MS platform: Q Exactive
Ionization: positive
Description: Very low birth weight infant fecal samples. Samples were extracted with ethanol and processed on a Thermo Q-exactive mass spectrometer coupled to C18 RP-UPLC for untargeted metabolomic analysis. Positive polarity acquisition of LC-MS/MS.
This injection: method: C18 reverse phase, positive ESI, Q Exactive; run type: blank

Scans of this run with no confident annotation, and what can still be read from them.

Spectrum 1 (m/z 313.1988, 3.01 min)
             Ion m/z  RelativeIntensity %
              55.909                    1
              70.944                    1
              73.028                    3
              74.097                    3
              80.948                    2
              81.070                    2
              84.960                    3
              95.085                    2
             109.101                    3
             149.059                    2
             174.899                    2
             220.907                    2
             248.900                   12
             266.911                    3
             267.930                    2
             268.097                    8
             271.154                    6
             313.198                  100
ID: Best ion formula, uncertain: C15H30NaO5+. Another ion of the same compound would help confirm this.

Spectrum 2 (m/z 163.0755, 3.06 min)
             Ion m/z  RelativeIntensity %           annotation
              84.960                   10
             100.024                   18
             105.034                  100 C7H5O+ (loss of C3H6O)
             106.037                    8
             107.049                   17 C7H7O+ (loss of C3H4O)
             116.966                    5
             118.035                    5
             135.081                   10 C9H11O+ (loss of CO)
             139.982                   27
             140.030                    5
             163.076                   33          precursor
ID: Composition C10H11O2+; not identified further. This scan alone may not settle the call. (p = 0.98).
Chance of each structure for C10H10O2 [M+H]+: 0.43 Allyl benzoate, C=CCOC(=O)c1ccccc1; 0.16 Benzoylacetone, CC(=O)CC(=O)c1ccccc1; 0.41 not listed

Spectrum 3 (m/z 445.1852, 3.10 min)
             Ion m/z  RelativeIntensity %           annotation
              69.034                   19             C4H5O+
              80.948                    4
              81.887                    3
              91.057                    5
             119.086                  100             C9H11+
             120.089                    7
             133.065                   12             C9H9O+
             149.059                   15            C9H9O2+
             292.257                    3
             359.031                    4
ID: Likely formula C24H28O8 ([M+H]+, ion C24H29O8+). (p = 0.74)

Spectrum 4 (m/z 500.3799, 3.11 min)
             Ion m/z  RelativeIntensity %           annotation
              57.034                    6             C3H5O+
              59.050                  100             C3H7O+
             115.076                    3
             117.091                   36           C6H13O2+
             175.133                   13           C9H19O3+
             233.176                    4          C12H25O4+
ID: Likely PPG (8), CC(O)COC(C)COC(C)COC(C)COC(C)COC(C)COC(C)COC(C)CO (C24H50O9, [M+NH4]+). Likely class: Organooxygen compounds. (p = 0.72).
Chance of each structure for C24H50O9 [M+NH4]+: 0.72 PPG (8), CC(O)COC(C)COC(C)COC(C)COC(C)COC(C)COC(C)COC(C)CO; 0.06 CC(O)COC(C)COC(C)COC(C)COCC(C)OCC(C)OCC(C)OCC(C)O; 0.22 not listed

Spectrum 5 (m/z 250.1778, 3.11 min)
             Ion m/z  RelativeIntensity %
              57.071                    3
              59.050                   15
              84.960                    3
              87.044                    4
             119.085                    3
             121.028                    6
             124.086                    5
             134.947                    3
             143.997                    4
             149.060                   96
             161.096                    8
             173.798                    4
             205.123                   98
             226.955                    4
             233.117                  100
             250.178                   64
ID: Composition C13H25NNaO2+; not identified further. Another ion of the same compound would help confirm this. Some main peaks are unassigned, so the spectrum may be mixed.

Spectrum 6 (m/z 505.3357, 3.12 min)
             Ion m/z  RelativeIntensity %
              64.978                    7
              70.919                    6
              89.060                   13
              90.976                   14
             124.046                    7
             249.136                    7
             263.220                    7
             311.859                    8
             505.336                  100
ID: Composition C24H50NaO9+; not identified further. Another ion of the same compound would help confirm this.

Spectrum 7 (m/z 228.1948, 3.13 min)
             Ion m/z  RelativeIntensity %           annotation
              67.055                   35              C5H7+
              69.070                   24              C5H9+
              81.070                   40              C6H9+
              83.086                   40             C6H11+
              84.960                   63
              90.977                   96
              95.086                  100             C7H11+
              97.101                   27             C7H13+
             109.101                   80             C8H13+
             119.975                   22
             159.007                   34
             163.940                   33
             175.148                   64 C13H19+ (loss of 2 H2O + NH3)
             177.018                   34
             181.951                   20
             187.003                   38
             193.158                   29 C13H21O+ (loss of H2O + NH3)
             212.065                   24
ID: Best ion formula, uncertain: C13H26NO2+. (p = 0.78)

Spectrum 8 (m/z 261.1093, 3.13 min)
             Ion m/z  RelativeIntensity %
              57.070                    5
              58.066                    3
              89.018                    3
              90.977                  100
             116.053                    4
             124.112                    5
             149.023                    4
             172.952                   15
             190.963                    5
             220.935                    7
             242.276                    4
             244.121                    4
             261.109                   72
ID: Likely inorganic or metal-containing ion. (p = 0.80)

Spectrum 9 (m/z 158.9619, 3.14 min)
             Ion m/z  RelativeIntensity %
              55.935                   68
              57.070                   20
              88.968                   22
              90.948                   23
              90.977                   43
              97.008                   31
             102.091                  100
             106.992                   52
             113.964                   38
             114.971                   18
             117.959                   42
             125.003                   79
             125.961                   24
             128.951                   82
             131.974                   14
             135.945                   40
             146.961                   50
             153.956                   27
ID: Likely inorganic or metal-containing ion. (p = 0.80)

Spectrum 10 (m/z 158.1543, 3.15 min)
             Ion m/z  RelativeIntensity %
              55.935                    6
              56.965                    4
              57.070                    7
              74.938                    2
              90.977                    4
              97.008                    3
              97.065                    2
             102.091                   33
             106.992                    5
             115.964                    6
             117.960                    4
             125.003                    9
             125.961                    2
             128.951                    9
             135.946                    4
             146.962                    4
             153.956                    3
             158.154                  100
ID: Likely formula C9H19NO ([M+H]+, ion C9H20NO+).

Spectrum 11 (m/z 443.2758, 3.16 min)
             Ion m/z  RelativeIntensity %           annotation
              56.050                    4
              58.066                    6             C3H8N+
              59.050                    4             C3H7O+
              72.081                    6            C4H10N+
              73.029                    4            C3H5O2+
              74.060                  100            C3H8NO+
              87.044                   11            C4H7O2+
              89.060                    8            C4H9O2+
              90.977                    6
             100.076                   18           C5H10NO+
             123.117                   26             C9H15+
             125.850                    4
             156.139                   22           C9H18NO+
             232.929                    7
             250.941                    5
             395.414                    5
             396.275                    6
             443.274                   42          precursor
ID: Likely formula C22H38N2O7 ([M+H]+, ion C22H39N2O7+). (p = 0.75)

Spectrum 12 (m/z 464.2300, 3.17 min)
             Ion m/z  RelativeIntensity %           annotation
              69.034                    7             C4H5O+
              87.044                   16            C4H7O2+
              89.059                    4            C4H9O2+
             106.078                    7
             119.086                  100             C9H11+
             120.089                    5
             129.054                    5            C6H9O3+
             135.080                   23            C9H11O+
             136.084                    4
             137.059                    4
             151.075                   33           C9H11O2+
             167.070                   25           C9H11O3+
             178.119                    4
             181.172                    4
             219.157                    4
             239.034                    4
             296.145                    4
ID: Likely formula C24H30O8 ([M+NH4]+, ion C24H34NO8+). (p = 0.89).
Chance of each structure for C24H30O8 [M+NH4]+: 0.16 COc1ccc(C2OCC3OC(c4ccc(C)c(C)c4)OC(C(O)CO)C3O2)cc1OC; 0.03 COc1ccc(C2OC3COC(c4ccc(C)c(C)c4)OC3C(C(O)CO)O2)cc1OC; 0.81 not listed

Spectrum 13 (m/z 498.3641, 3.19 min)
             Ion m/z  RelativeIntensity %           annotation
              57.034                    7             C3H5O+
              59.050                  100             C3H7O+
              90.976                    8
             115.075                   62           C6H11O2+
             117.091                   40           C6H13O2+
             132.945                    4
             149.112                    4
             175.133                    7           C9H19O3+
             344.032                    4
ID: Likely formula C24H48O9 ([M+NH4]+, ion C24H52NO9+). Likely class: Organooxygen compounds. (p = 0.88)

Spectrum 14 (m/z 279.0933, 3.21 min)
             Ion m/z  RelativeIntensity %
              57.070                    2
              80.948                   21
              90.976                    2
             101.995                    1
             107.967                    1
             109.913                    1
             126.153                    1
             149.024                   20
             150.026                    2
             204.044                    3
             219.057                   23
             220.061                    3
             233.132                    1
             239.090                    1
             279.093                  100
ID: Composition C18H16OP+; not identified further.

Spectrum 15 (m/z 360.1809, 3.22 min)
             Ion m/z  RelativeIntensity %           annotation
              51.929                    5
              53.950                    5
              54.986                    5
              90.977                   10
              96.064                    6
             104.973                    6
             105.034                   46             C7H5O+
             115.136                    6
             162.998                    8
             163.075                  100          C10H11O2+
             164.078                   21
             206.929                    7
             247.294                    6
             285.244                    7
ID: Best ion formula, uncertain: C20H26NO5+. This scan alone may not settle the call. (p = 0.79)

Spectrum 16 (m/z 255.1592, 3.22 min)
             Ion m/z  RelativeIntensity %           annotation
              57.070                   12              C4H9+
              84.960                    6
              87.044                    5            C4H7O2+
              95.086                    9             C7H11+
             109.101                   19             C8H13+
             125.096                    5            C8H13O+
             137.096                    8            C9H13O+
             139.075                   11           C8H11O2+
             149.133                   11            C11H17+
             151.148                   11            C11H19+
             167.143                    9 C11H19O+ (loss of C3H4O3)
             195.138                  100 C12H19O2+ (loss of C2H4O2)
             196.141                   14
             204.934                    7
             232.928                   13
             236.237                    8
             250.939                    7
             255.160                   11          precursor
ID: Likely formula C14H22O4 ([M+H]+, ion C14H23O4+). (p = 0.88)

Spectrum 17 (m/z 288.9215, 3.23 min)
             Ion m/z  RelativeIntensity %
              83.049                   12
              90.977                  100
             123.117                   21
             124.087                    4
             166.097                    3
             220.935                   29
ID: Likely inorganic or metal-containing ion. This scan alone may not settle the call. (p = 0.78)

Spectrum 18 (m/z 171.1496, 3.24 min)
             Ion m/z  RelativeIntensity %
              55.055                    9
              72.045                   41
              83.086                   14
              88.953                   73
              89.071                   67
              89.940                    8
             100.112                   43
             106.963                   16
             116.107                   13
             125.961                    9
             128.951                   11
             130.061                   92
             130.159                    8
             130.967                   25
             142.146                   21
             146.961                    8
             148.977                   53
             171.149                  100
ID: Likely formula C9H18N2O ([M+H]+, ion C9H19N2O+).

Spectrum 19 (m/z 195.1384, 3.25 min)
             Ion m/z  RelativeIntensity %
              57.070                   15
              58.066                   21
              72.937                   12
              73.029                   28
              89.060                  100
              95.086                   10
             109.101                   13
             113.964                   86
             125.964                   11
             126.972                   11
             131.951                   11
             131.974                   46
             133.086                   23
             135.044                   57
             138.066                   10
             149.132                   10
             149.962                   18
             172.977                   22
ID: Likely formula C12H18O2 ([M+H]+, ion C12H19O2+).

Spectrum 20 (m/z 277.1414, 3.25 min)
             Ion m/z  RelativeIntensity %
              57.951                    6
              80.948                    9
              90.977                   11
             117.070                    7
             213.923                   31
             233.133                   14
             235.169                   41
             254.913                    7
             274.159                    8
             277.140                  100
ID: Composition C14H22NaO4+; not identified further. Another ion of the same compound would help confirm this.

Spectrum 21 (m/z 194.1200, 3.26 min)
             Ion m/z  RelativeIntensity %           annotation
              57.070                    6              C4H9+
              58.066                   13             C3H8N+
              59.050                    6             C3H7O+
              87.044                    7            C4H7O2+
              89.060                   60
              93.070                    5              C7H9+
             107.070                    3
             109.101                   10 C8H13+ (loss of C3H3NO2)
             111.081                    3 C7H11O+ (loss of C4H5NO)
             130.017                    5
             133.086                   15
             135.044                   49 C8H7O2+ (loss of C3H9N)
             136.048                    6
             136.087                    5
             138.066                    6
             149.133                    3
             151.097                    5
             194.117                  100          precursor
ID: Likely formula C11H15NO2 ([M+H]+, ion C11H16NO2+). (p = 0.84)

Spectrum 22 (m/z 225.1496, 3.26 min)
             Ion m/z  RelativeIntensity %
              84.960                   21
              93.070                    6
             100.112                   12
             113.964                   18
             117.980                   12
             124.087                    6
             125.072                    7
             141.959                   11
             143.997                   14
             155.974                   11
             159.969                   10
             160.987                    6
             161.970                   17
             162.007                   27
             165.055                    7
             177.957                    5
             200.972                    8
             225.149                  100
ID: Composition C13H21O3+; not identified further. This scan alone may not settle the call. Some main peaks are unassigned, so the spectrum may be mixed.

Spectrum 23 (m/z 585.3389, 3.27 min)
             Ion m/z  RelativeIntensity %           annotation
              81.070                   11              C6H9+
              84.081                    7            C5H10N+
             102.091                    3
             115.039                    4            C5H7O3+
             123.117                   33             C9H15+
             159.065                   23           C7H11O4+
             202.107                   18          C9H16NO4+
             216.123                  100         C10H18NO4+
             217.127                    9
             371.218                   16        C18H31N2O6+
             372.222                    3
             585.337                   13          precursor
ID: Best ion formula, uncertain: C29H49N2O10+. (p = 0.58)

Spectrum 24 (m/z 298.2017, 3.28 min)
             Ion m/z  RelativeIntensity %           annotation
              84.960                   16
              87.044                   20            C4H7O2+
             109.101                   16             C8H13+
             136.112                   23            C9H14N+
             137.096                   15            C9H13O+
             158.928                   12
             165.091                   28          C10H13O2+
             182.118                   43         C10H16NO2+
             183.101                   11          C10H15O3+
             186.923                   11
             204.933                   20
             214.918                   16
             232.928                  100
             238.180                   38 C14H24NO2+ (loss of C2H4O2)
             250.939                   49
             256.191                  100 C14H26NO3+ (loss of C2H2O)
             257.194                   15
             298.200                   37          precursor
ID: Best ion formula, uncertain: C16H28NO4+. (p = 0.79)

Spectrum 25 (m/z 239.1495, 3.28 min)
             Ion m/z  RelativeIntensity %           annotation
              57.070                    7              C4H9+
              59.050                   38             C3H7O+
              69.070                    5              C5H9+
              72.045                    4
              73.029                   21            C3H5O2+
              81.070                    6              C6H9+
              83.085                    4             C6H11+
              84.960                    5
              89.060                  100            C4H9O2+
              90.977                    5
              95.085                    6             C7H11+
             105.034                   64             C7H5O+
             106.037                    7
             133.086                   35           C6H13O3+
             163.076                   55
             164.079                   11
             195.123                   18 C8H19O5+ (loss of C2H4O)
             221.153                    3
ID: Tentatively pentaethylene glycol, OCCOCCOCCOCCOCCO or a related isomer (C10H22O6, [M+H]+). Likely class: Organooxygen compounds. (p = 0.63).
Chance of each structure for C10H22O6 [M+H]+: 0.27 pentaethylene glycol, OCCOCCOCCOCCOCCO; 0.73 not listed
